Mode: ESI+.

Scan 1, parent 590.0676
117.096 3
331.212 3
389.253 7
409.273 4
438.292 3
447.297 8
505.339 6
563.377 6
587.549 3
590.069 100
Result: Likely inorganic or metal-containing ion. This scan alone may not settle the call. (p = 0.77). RT = 603 s

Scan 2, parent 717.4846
117.095 8
175.136 6
389.252 8
447.294 10
483.304 6
505.336 8
563.378 7
621.418 8 C30H62NaO11+
679.459 8 C33H68NaO12+
717.484 100 C36H70NaO12+ precursor
Result: Tentative composition C36H70NaO12+. The call may need more than this one scan. (p = 0.57). RT = 609 s.
Ranked candidates for C36H70O12 [M+Na]+: CCCCCCCCCCCCCCCCCC(=O)OCCOCCOCCOCCOCCOCCOCCOCCOCC(=O)O (0.35) | CCCCCCCCCC(=O)OCCOCCOCCOCCOCCOCCOCCOCCOCCOC(=O)CCCCCCC (0.03) | something else (0.62)

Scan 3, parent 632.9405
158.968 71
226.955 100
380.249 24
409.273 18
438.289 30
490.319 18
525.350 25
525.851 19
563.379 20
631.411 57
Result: Likely inorganic or metal-containing ion. This scan alone may not settle the call. (p = 0.71). RT = 714 s

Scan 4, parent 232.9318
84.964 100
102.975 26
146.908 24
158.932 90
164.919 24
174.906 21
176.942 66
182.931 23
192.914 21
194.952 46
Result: Likely inorganic or metal-containing ion. (p = 0.80). RT = 750 s

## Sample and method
Organism or sample type: Mus musculus
Mass spectrometer: impact
Method: LC-MS C18 positive ESI, maXis Impact
Extract: 50% methanol
Health: Chagas disease (infected)
Material: feces
Treatment: Trypanosoma cruzi infection (CL+Luc)
Latitude and longitude as deposited: 32.84 N, 117.26 W
Infection phase: post
Time: day 10 post-infection
Keywords: Chagas, fecal, Trypanosoma cruzi
